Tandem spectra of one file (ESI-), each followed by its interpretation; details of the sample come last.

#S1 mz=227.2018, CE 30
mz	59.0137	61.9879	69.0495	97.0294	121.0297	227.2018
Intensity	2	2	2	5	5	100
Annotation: Composition C14H27O2-; not identified further. Eluted at 17.0 min.

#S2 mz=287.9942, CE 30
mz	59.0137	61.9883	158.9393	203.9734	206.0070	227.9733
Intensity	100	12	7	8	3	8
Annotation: Small ions: 59.0137 C2H3O2-. Ranked ion formulas (unconfirmed): C6H11NO8PS-, score 0.10. Eluted at 17.1 min.

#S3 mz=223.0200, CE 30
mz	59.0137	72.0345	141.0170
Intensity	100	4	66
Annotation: Probably not a sample metabolite as such: salt cluster ion, C6H9O6Na2-. Eluted at 17.4 min.

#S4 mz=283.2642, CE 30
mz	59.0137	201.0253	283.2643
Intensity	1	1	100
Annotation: Composition C18H35O2-; not identified further. Eluted at 17.4 min.

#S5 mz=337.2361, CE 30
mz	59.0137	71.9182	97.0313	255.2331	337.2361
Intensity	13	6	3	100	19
annotation	C2H3O2-	-	-	C16H31O2- (loss of C2H3NaO2)	C18H34NaO4- (precursor)
Annotation: Tentative composition C18H34NaO4-. This ion alone may not settle the call. Eluted at 17.2 min.

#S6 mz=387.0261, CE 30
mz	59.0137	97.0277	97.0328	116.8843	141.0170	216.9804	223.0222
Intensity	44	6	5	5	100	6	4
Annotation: Probably not a sample metabolite as such: salt cluster ion, C10H15O10Na4-. Eluted at 17.2 min.

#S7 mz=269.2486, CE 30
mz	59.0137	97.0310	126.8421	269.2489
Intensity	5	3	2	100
annotation	C2H3O2-	-	-	C17H33O2- (precursor)
Annotation: Tentative composition C17H33O2-. Eluted at 17.2 min.
Candidates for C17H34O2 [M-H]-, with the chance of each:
Pentadecyl acetate, CCCCCCCCCCCCCCCOC(C)=O (11%)
pentadecan-7-yl acetate, CCCCCCCCC(CCCCCC)OC(C)=O (5%)
none of these (84%)

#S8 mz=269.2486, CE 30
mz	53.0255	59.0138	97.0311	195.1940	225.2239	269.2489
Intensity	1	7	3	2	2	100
annotation	-	C2H3O2-	-	-	C15H29O- (loss of C2H4O)	C17H33O2- (precursor)
Annotation: Tentative composition C17H33O2-. Eluted at 17.0 min.
Candidates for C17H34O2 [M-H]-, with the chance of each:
Pentadecyl acetate, CCCCCCCCCCCCCCCOC(C)=O (7%)
4-Acetoxypentadecane, CCCCCCCCCCCC(CCC)OC(C)=O (5%)
8-methyltetradecyl acetate, CCCCCCC(C)CCCCCCCOC(C)=O (3%)
none of these (85%)

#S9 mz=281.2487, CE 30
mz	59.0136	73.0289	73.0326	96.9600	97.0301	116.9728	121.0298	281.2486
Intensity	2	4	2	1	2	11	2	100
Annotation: Tentative composition C18H33O2-. Eluted at 17.2 min.

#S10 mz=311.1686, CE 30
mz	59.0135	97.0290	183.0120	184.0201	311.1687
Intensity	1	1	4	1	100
annotation	C2H3O2-	C5H5O2-	C8H7O3S- (loss of C9H20)	C8H8O3S-•	C17H27O3S- (precursor)
Annotation: C17H27O3S-; most likely C17H28O3S as [M-H]-. No structure assigned. Eluted at 17.3 min.
Candidates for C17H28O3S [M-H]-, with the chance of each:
4-undecan-3-ylbenzenesulfonic acid, CCCCCCCCC(CC)c1ccc(S(=O)(=O)O)cc1 (22%)
4-undecylbenzenesulfonic acid, CCCCCCCCCCCc1ccc(S(=O)(=O)O)cc1 (7%)
none of these (71%)

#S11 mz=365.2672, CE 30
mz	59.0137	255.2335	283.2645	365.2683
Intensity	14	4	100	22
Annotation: Small ions: 59.0137 C2H3O2-. Ranked ion formulas (unconfirmed): C20H36F3O2-, score 0.09. Eluted at 17.0 min.

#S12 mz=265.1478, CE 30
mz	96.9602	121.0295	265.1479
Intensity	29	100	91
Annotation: Composition C12H25O4S-; not identified further. The spectrum may be mixed. Eluted at 17.3 min.

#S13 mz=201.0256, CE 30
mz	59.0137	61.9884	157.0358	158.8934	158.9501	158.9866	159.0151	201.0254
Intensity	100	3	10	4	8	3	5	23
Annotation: Mass differences fit CO2 to 157.0358. Ranked ion formulas (unconfirmed): C5H5N4O5-, score 0.22. Eluted at 17.2 min.

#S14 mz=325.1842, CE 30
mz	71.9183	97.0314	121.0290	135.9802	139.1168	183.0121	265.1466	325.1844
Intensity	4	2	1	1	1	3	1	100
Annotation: Composition C18H29O3S-; not identified further. A better scan would help confirm this. Eluted at 17.4 min.

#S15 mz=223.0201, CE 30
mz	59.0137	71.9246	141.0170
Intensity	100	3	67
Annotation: Probably not a sample metabolite as such: salt cluster ion, C6H9O6Na2-. Eluted at 17.2 min.

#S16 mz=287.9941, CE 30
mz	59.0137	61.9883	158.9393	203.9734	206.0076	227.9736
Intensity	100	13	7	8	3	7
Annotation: Small ions: 59.0137 C2H3O2-. Ranked ion formulas (unconfirmed): C6H11NO8PS-, score 0.09. Eluted at 17.3 min.

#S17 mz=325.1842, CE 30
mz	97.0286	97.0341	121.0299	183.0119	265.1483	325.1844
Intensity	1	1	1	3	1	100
annotation	C5H5O2-	-	C7H5O2-	C8H7O3S- (loss of C10H22)	-	C18H29O3S- (precursor)
Annotation: C18H29O3S-; most likely C18H30O3S as [M-H]-. No structure assigned. Class: Benzene and substituted derivatives. A better scan would help confirm this. Eluted at 17.0 min.
Candidates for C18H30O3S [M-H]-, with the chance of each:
Dodecylbenzenesulfonic acid, CCCCCCCCCCCCc1ccc(S(=O)(=O)O)cc1 (30%)
4-dodecan-3-ylbenzenesulfonic acid, CCCCCCCCCC(CC)c1ccc(S(=O)(=O)O)cc1 (8%)
3-dodecylbenzenesulfonic acid, CCCCCCCCCCCCc1cccc(S(=O)(=O)O)c1 (5%)
2-dodecylbenzenesulfonic acid, CCCCCCCCCCCCc1ccccc1S(=O)(=O)O (4%)
4-dodecan-4-ylbenzenesulfonic acid, CCCCCCCCC(CCC)c1ccc(S(=O)(=O)O)cc1 (3%)
none of these (50%)

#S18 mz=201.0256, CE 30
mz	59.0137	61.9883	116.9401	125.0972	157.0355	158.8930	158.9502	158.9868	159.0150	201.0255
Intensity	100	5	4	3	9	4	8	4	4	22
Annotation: Not annotated. Eluted at 17.0 min.

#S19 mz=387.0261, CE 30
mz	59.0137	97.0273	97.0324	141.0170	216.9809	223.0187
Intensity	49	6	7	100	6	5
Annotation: Probably not a sample metabolite as such: salt cluster ion, C10H15O10Na4-. Eluted at 17.0 min.

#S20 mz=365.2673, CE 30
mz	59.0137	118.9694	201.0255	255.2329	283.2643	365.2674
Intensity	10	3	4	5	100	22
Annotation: Small ions: 59.0137 C2H3O2-. Ranked ion formulas (unconfirmed): C20H36F3O2-, score 0.21. Eluted at 17.4 min.

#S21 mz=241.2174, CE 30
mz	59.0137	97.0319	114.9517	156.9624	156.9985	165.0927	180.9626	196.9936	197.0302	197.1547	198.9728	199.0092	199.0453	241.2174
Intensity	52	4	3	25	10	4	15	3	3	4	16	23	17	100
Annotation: C15H29O2-; most likely C15H30O2 as [M-H]-. No structure assigned. The spectrum may be mixed. Eluted at 17.1 min.

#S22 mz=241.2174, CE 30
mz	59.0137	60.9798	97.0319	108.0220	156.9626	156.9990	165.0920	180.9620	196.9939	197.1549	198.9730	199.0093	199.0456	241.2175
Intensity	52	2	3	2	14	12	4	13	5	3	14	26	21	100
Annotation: C15H29O2-; most likely C15H30O2 as [M-H]-. No structure assigned. The spectrum may be mixed. Eluted at 17.0 min.

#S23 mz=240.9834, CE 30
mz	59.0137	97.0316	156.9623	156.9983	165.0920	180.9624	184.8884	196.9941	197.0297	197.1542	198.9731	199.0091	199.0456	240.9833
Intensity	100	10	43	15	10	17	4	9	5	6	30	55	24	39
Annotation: Not annotated. The spectrum may be mixed. Eluted at 17.3 min.

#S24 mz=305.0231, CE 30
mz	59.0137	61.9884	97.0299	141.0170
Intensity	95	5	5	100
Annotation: Probably not a sample metabolite as such: salt cluster ion, C8H12O8Na3-. Eluted at 17.0 min.

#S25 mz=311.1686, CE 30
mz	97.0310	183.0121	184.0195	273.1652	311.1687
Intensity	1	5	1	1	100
annotation	-	C8H7O3S- (loss of C9H20)	C8H8O3S-•	-	C17H27O3S- (precursor)
Annotation: Tentatively 4-undecan-3-ylbenzenesulfonic acid, CCCCCCCCC(CC)c1ccc(S(=O)(=O)O)cc1 or a related isomer (C17H28O3S, [M-H]-). Class: Benzene and substituted derivatives. Eluted at 17.0 min.
Candidates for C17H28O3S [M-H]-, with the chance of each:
4-undecan-3-ylbenzenesulfonic acid, CCCCCCCCC(CC)c1ccc(S(=O)(=O)O)cc1 (7%)
4-undecan-2-ylbenzenesulfonic acid, CCCCCCCCCC(C)c1ccc(S(=O)(=O)O)cc1 (6%)
C11-LAS, CCCCCCC(CCCC)c1ccc(S(=O)(=O)O)cc1 (3%)
none of these (84%)

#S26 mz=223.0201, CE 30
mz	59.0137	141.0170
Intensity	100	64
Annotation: Probably not a sample metabolite as such: salt cluster ion, C6H9O6Na2-. Eluted at 17.0 min.

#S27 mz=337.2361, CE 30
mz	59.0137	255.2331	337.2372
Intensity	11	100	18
annotation	C2H3O2-	C16H31O2- (loss of C2H3NaO2)	C18H34NaO4- (precursor)
Annotation: Tentative composition C18H34NaO4-. This ion alone may not settle the call. Eluted at 17.0 min.

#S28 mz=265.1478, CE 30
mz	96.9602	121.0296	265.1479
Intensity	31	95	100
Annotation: Composition C12H25O4S-; not identified further. The spectrum may be mixed. Eluted at 17.0 min.

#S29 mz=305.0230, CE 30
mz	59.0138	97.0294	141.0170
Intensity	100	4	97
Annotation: Probably not a sample metabolite as such: salt cluster ion, C8H12O8Na3-. Eluted at 17.3 min.

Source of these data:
Organism or sample type: Mus musculus
Mass spectrometer: Thermo Q Exactive Plus Orbitrap
This injection: material: Neuro2A cells; strain: N2A Piezo1 knockout cell line; method: negative ionization, reversed phase lipidomics; time: 48 hours after transfection; chromatography: Reversed phase; Agilent InfinityLab Poroshell 120 EC-C18 (100 x 3mm,2.7um)
Project: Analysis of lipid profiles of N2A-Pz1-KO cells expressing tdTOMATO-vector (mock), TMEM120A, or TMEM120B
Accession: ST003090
